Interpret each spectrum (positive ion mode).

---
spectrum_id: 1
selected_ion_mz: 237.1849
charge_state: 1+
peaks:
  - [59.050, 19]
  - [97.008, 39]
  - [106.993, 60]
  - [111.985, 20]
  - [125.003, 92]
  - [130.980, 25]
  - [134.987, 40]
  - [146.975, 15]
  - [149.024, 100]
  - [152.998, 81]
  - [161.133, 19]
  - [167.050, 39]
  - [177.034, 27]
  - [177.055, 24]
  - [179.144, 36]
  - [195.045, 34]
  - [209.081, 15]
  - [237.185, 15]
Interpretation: Ion formula probably C15H25O2+. The call may need more than this one scan. Some main peaks are unassigned, so the spectrum may be mixed. RT 52.6 min. CE 30.

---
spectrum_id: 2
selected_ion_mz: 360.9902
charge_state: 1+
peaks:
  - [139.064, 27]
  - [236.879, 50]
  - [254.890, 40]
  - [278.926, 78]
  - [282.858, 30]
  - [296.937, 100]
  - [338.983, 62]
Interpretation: Likely inorganic or metal-containing ion. Estimated probability 0.80. RT 52.3 min. CE 30.

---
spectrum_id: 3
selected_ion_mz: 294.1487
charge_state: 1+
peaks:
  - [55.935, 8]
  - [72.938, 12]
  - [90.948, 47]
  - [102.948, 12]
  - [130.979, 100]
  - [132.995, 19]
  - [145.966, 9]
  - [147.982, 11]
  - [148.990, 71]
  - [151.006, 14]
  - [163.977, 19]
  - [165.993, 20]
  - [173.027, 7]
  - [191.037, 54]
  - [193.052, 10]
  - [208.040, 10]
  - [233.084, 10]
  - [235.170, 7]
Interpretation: Likely iron adduct ion: FeC12H30O4+. Estimated probability 0.83. RT 52.1 min. CE 30.

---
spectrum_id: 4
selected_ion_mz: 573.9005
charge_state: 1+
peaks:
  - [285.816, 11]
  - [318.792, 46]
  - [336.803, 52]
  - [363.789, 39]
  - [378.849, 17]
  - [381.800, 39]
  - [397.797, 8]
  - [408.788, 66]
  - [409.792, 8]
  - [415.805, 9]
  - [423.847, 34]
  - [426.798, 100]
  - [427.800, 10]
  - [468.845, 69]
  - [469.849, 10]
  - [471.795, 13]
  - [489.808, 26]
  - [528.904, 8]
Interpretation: Likely inorganic or metal-containing ion. Estimated probability 0.80. RT 52.9 min. CE 30.

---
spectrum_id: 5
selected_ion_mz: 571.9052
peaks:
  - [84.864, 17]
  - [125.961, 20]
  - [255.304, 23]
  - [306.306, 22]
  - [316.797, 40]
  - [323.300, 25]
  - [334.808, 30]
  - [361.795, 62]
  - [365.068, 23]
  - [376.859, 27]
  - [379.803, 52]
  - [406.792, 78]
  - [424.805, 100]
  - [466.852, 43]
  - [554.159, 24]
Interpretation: Likely inorganic or metal-containing ion. Estimated probability 0.80. RT 51.9 min. CE 30.

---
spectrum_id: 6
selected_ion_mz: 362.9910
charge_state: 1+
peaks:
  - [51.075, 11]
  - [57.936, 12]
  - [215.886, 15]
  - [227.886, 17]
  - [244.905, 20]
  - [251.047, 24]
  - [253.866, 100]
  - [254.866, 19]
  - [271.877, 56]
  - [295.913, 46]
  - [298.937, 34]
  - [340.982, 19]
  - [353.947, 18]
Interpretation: Likely inorganic or metal-containing ion. Estimated probability 0.80. RT 52.6 min. CE 30.

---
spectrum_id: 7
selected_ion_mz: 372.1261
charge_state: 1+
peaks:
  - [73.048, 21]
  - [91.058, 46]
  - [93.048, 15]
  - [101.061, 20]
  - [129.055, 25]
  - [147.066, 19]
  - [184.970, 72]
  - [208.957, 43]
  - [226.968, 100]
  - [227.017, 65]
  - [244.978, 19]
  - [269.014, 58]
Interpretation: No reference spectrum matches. Candidate ion formulas, none certain: C14H23NNaO9+ 0.13. RT 52.8 min. CE 30.

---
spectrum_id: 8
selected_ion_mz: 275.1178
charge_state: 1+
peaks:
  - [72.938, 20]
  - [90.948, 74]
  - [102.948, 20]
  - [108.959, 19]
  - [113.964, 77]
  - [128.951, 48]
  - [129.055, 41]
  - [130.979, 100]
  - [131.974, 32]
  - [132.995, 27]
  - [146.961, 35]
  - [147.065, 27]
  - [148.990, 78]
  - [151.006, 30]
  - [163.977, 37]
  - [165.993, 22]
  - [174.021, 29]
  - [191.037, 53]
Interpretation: Likely iron adduct ion: FeC11H25NO3+. Estimated probability 0.91. RT 52.4 min. CE 30.

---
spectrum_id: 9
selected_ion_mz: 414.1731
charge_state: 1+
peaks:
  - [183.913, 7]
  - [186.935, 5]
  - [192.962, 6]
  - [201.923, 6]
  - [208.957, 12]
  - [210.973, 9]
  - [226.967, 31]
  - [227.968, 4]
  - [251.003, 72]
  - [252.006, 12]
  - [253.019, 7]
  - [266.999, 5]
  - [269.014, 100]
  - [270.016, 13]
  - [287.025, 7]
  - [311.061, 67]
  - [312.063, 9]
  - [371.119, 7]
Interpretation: Likely iron adduct ion: FeC16H38O6S+. Estimated probability 0.77. RT 52.9 min. CE 30.

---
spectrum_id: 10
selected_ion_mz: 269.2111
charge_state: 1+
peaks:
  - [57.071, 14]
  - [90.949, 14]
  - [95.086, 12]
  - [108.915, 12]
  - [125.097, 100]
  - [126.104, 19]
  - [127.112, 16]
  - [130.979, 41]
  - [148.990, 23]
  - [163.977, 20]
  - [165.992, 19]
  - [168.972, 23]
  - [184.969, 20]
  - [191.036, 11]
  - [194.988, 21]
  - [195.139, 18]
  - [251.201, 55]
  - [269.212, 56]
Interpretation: [M+H-H2O]+ of C16H30O4; best candidate, uncertain: 2,2,4-Trimethyl-1,3-pentadienol diisobutyrate, CC(C)C(=O)OCC(C)(C)C(OC(=O)C(C)C)C(C)C. This ion alone may not settle the call. Estimated probability 0.54. RT 52.1 min. CE 30.
Assigned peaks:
  57.071: C4H9+
  95.086: C7H11+
  125.097: C8H13O+
  127.112: C8H15O+
  195.139: C12H19O2+
  251.201: C16H27O2+
  269.212: precursor

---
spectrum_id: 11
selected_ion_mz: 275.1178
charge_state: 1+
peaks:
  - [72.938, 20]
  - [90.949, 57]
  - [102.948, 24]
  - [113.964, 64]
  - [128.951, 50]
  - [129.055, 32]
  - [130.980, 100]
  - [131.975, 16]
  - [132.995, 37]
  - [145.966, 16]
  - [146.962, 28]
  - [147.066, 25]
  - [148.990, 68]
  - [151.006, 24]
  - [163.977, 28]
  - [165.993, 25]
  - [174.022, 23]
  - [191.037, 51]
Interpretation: Likely iron adduct ion: FeC11H25NO3+. Estimated probability 0.91. RT 51.9 min. CE 30.

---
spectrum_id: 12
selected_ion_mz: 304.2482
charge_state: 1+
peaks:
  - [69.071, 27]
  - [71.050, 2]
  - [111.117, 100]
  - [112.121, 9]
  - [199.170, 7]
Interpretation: [M+NH4]+ of C16H30O4, probably 2,2,4-Trimethyl-1,3-pentadienol diisobutyrate, CC(C)C(=O)OCC(C)(C)C(OC(=O)C(C)C)C(C)C. Likely class: Carboxylic acids and derivatives. Estimated probability 0.87. RT 52.7 min. CE 30.
Assigned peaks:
  69.071: C5H9+
  111.117: C8H15+
  199.170: C12H23O2+
Structure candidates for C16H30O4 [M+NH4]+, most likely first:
  2,2,4-Trimethyl-1,3-pentadienol diisobutyrate, CC(C)C(=O)OCC(C)(C)C(OC(=O)C(C)C)C(C)C (87%)
  (3-butanoyloxy-2,2,4-trimethylpentyl) butanoate, CCCC(=O)OCC(C)(C)C(OC(=O)CCC)C(C)C (4%)
  none of these (9%)

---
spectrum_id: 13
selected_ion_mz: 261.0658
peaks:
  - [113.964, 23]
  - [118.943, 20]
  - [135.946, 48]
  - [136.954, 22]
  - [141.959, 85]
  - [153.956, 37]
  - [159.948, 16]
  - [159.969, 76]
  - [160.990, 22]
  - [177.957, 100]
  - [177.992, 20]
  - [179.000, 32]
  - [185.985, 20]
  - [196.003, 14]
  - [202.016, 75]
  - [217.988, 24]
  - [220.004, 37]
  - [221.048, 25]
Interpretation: Likely iron adduct ion: FeC9H19NO4+. Estimated probability 0.83. RT 52.3 min. CE 30.

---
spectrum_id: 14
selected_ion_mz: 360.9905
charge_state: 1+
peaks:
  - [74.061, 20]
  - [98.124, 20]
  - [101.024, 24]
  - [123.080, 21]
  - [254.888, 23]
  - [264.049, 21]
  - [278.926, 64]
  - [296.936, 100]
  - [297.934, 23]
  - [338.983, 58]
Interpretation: Likely inorganic or metal-containing ion. Estimated probability 0.80. RT 52.9 min. CE 30.

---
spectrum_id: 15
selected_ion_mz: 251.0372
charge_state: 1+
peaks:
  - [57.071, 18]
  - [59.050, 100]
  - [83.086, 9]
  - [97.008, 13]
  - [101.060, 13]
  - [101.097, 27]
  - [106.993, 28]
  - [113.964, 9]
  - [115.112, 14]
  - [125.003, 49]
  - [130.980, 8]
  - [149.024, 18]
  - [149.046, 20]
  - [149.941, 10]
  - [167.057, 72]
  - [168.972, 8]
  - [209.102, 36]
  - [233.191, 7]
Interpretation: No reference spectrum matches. No formula scored well. The spectrum may be mixed. RT 52.5 min. CE 30.

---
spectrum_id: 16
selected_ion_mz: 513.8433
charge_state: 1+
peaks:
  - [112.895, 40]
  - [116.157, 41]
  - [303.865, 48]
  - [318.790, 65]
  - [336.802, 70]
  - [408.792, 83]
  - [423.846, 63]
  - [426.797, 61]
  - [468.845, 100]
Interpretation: Likely inorganic or metal-containing ion. Estimated probability 0.65. RT 52.4 min. CE 30.

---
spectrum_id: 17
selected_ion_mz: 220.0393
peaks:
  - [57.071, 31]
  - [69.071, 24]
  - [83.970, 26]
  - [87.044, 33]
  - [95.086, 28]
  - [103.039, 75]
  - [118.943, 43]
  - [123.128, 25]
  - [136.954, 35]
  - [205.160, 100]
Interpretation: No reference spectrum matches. No formula scored well. RT 51.8 min. CE 30.

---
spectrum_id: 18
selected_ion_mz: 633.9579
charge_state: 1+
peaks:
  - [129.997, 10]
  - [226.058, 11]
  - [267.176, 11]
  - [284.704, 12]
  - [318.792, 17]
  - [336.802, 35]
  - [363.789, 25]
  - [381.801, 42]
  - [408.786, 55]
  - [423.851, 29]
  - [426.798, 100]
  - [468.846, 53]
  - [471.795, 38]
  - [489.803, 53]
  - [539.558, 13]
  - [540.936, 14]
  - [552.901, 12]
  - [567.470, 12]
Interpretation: Likely inorganic or metal-containing ion. Estimated probability 0.80. RT 52.4 min. CE 30.

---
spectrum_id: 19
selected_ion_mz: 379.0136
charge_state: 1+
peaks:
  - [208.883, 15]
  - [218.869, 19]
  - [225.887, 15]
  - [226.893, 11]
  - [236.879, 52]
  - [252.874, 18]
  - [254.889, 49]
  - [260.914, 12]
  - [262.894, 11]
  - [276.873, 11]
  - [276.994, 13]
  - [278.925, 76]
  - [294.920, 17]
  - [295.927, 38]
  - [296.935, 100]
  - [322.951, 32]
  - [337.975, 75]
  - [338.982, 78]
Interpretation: Likely inorganic or metal-containing ion. Estimated probability 0.80. RT 52.3 min. CE 30.

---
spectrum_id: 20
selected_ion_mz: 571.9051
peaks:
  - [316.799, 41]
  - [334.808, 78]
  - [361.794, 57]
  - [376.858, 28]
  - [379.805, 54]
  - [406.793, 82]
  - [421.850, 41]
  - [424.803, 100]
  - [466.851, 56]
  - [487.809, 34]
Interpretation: Likely inorganic or metal-containing ion. Estimated probability 0.80. RT 52.5 min. CE 30.

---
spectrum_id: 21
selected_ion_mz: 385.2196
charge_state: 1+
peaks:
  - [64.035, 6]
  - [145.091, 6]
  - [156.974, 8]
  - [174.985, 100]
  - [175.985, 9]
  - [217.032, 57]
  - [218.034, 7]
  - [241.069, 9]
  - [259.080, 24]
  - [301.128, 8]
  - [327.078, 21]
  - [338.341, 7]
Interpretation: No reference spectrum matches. Candidate ion formulas, none certain: C18H34NaO7+ 0.64. If right, neutral C18H34O7, [M+Na]+. Under C18H34NaO7+: fragment formulas: 259.080 C9H16NaO7+, 241.069 C9H14NaO6+, 217.032 C6H10NaO7+, 174.985 C3H4NaO7+, 156.974 C3H2NaO6+. RT 52.2 min. CE 30.

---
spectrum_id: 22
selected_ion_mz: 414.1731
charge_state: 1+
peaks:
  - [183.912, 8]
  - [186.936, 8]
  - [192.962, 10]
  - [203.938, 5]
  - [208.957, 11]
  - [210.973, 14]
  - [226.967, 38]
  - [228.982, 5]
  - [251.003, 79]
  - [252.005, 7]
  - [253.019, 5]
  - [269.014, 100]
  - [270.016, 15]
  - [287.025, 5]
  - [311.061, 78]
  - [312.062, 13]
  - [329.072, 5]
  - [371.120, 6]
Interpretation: Likely iron adduct ion: FeC16H38O6S+. Estimated probability 0.77. RT 52.0 min. CE 30.

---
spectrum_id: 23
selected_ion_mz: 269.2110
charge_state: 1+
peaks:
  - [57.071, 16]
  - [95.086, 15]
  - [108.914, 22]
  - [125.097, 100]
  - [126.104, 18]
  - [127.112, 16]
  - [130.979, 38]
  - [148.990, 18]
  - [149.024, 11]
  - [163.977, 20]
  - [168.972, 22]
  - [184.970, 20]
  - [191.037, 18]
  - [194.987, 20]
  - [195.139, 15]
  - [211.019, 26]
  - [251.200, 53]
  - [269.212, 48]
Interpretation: Composition C16H29O3+; not identified further. This ion alone may not settle the call. RT 52.7 min. CE 30.

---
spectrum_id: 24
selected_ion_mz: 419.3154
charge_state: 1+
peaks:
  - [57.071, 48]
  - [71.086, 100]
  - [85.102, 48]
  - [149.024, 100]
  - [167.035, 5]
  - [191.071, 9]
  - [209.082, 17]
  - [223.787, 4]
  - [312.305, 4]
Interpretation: Likely formula C26H42O4 ([M+H]+, ion C26H43O4+). Likely class: Benzene and substituted derivatives. Estimated probability 0.99. RT 52.1 min. CE 30.
Assigned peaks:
  57.071: C4H9+
  71.086: C5H11+
  85.102: C6H13+
  149.024: C8H5O3+
  167.035: C8H7O4+
  191.071: C11H11O3+
  209.082: C11H13O4+
Structure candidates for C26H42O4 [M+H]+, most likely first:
  Diisononyl phthalate, CC(C)CCCCCCOC(=O)c1ccccc1C(=O)OCCCCCCC(C)C (30%)
  2-O-pentadecyl 1-O-propyl benzene-1,2-dicarboxylate, CCCCCCCCCCCCCCCOC(=O)c1ccccc1C(=O)OCCC (8%)
  Bis(3,5,5-trimethylhexyl) phthalate, CC(CCOC(=O)c1ccccc1C(=O)OCCC(C)CC(C)(C)C)CC(C)(C)C (5%)
  Dinonyl phthalate, CCCCCCCCCOC(=O)c1ccccc1C(=O)OCCCCCCCCC (4%)
  none of these (53%)

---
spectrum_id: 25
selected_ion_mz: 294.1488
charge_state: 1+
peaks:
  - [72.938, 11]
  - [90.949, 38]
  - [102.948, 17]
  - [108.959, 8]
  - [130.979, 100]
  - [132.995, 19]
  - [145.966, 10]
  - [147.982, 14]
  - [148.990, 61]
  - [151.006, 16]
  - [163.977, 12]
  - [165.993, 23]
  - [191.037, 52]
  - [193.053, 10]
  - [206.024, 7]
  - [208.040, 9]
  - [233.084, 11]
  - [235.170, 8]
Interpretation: Likely iron adduct ion: FeC12H30O4+. Estimated probability 0.83. RT 52.6 min. CE 30.

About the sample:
Source given for the study: Reticulitermes speratus
Instrument: Q Exactive
Run details: organism: Reticulitermes speratus; tissue: Soldier midgut content; isolate: SMC_MT548
Accession: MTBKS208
